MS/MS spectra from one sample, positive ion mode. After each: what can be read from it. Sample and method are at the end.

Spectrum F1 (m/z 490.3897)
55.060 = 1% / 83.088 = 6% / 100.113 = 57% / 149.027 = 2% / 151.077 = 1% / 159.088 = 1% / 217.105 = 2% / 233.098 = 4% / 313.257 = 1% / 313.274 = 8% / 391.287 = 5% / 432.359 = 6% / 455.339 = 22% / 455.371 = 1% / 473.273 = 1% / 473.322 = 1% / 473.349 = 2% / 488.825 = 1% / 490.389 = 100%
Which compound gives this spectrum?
Likely formula C30H51NO4 ([M+H]+, ion C30H52NO4+). Estimated probability 0.73. Elutes at 200 s.
Peaks:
m/z 100.113 C6H14N+
m/z 313.274 C19H37O3+
m/z 391.287 C24H39O4+
m/z 490.389 C30H52NO4+ (precursor)

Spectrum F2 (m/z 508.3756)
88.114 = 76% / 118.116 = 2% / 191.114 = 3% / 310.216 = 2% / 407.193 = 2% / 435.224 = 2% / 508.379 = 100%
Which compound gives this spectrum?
Best ion formula, uncertain: C28H55KNO4+. Another ion of the same compound would help confirm this. Elutes at 200 s.

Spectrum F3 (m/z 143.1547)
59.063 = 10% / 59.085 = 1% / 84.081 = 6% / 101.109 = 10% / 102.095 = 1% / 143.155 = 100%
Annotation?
Best ion formula, uncertain: C8H19N2+. The call may need more than this one scan. Elutes at 201 s.

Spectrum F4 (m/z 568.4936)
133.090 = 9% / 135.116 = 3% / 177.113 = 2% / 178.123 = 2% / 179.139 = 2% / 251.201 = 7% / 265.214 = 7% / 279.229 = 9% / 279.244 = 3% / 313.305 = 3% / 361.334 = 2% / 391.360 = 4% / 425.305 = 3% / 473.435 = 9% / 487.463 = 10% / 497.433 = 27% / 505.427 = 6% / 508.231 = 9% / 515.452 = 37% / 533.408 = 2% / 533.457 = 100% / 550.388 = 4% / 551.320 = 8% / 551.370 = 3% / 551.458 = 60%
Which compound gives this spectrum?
Ion formula C34H66NO5+; adduct and structure open. A better scan would help confirm this. Elutes at 202 s.

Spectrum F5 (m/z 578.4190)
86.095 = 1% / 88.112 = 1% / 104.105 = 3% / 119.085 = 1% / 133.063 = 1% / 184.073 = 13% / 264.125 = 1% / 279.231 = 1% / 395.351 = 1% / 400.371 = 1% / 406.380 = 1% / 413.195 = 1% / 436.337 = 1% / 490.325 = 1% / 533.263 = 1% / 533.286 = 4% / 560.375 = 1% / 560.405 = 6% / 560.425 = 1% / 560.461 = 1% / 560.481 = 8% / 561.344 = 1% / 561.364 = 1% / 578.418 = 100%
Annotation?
Best ion formula, uncertain: C30H61NO7P+. A better scan would help confirm this. Elutes at 202 s.

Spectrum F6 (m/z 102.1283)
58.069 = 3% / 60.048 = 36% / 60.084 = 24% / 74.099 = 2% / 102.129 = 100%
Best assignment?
Best ion formula, uncertain: C6H16N+. Elutes at 203 s.

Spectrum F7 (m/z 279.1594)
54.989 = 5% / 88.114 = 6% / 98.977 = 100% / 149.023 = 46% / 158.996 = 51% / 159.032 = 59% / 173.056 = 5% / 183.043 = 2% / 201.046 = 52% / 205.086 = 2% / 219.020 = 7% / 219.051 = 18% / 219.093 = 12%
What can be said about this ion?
Best ion formula, uncertain: C16H23O4+. May be an in-source fragment. Much of the strong signal is not assigned to this ion. Elutes at 203 s.

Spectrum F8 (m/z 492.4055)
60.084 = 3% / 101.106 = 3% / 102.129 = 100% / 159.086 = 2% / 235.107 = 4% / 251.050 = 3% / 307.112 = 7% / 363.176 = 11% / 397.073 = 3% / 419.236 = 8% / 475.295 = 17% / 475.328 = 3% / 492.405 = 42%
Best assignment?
Tentative formulas, best first: C30H54NO4+ (32% of fragment height). By mass alone: 102.129 C6H16N+. Elutes at 204 s.

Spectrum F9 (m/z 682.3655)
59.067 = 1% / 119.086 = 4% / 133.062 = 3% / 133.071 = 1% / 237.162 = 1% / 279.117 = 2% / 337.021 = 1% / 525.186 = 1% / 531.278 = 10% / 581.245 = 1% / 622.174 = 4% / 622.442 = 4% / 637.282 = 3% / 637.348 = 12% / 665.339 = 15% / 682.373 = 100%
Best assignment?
Tentative formulas, best first: C38H50F2N3O6+ (76% of fragment height). Precursor loses CH3NO to 637.348. By mass alone: 119.086 C9H11+. Elutes at 205 s.

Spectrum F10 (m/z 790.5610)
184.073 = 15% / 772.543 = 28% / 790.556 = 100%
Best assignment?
Ion formula C42H81NO10P+; adduct and structure open. A better scan would help confirm this. Elutes at 205 s.

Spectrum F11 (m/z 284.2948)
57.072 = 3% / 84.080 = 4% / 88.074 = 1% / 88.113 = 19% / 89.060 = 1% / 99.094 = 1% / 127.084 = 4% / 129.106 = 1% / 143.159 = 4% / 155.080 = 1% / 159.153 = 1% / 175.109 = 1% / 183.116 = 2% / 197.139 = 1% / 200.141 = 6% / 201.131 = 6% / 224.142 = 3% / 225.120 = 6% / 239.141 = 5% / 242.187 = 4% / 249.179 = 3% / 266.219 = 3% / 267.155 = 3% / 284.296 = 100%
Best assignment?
Likely formula C18H37NO ([M+H]+, ion C18H38NO+). Elutes at 206 s.

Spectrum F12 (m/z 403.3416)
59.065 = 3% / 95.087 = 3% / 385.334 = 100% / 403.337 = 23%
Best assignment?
[M+H]+ of C23H46O5; a weak lead is [3-hydroxy-2,2-bis(hydroxymethyl)propyl] octadecanoate, CCCCCCCCCCCCCCCCCC(=O)OCC(CO)(CO)CO or something close to it. Estimated probability 0.51. Elutes at 207 s.
Candidates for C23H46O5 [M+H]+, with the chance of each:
[3-hydroxy-2,2-bis(hydroxymethyl)propyl] octadecanoate, CCCCCCCCCCCCCCCCCC(=O)OCC(CO)(CO)CO: 22%
CC(CCC(C(=O)OCC(CO)(CO)CO)C(C)CC(C)(C)C)CC(C)(C)C: 6%
something else: 72%
Peaks:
m/z 385.334 C23H45O4+

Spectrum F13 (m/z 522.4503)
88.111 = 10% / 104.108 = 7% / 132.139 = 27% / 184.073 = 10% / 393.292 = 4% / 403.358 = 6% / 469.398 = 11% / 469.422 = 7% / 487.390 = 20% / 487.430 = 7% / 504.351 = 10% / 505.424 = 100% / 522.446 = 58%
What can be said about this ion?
Tentative formulas, best first: C32H60NO4+ (54% of fragment height). If C32H60NO4+: main product ions: 505.424 C32H57O4+, 403.358 C27H47O2+. Elutes at 207 s.

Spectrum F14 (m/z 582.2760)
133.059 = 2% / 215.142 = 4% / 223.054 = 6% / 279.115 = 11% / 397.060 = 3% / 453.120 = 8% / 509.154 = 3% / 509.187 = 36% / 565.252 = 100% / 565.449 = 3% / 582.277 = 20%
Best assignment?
Best ion formula, uncertain: C29H46NO7P2+. Estimated probability 0.59. Elutes at 207 s.
Peaks:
m/z 279.115 C15H20O3P+
m/z 509.187 C25H35O7P2+
m/z 565.252 C29H43O7P2+
m/z 582.277 C29H46NO7P2+ (precursor)

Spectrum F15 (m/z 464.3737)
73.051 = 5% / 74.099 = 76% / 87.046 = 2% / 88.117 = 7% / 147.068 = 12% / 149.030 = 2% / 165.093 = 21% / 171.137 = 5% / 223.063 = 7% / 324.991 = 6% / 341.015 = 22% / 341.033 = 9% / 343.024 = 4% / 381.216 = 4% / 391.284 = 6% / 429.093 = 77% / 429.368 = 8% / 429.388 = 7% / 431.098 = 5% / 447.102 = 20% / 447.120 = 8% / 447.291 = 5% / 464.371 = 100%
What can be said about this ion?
Reads as siloxane background ion. Estimated probability 0.95. Elutes at 209 s.

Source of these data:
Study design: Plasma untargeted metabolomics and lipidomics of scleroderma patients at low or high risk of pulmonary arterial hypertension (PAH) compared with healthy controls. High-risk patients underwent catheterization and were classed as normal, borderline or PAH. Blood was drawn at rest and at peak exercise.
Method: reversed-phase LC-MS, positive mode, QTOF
Run type: pooled QC
Data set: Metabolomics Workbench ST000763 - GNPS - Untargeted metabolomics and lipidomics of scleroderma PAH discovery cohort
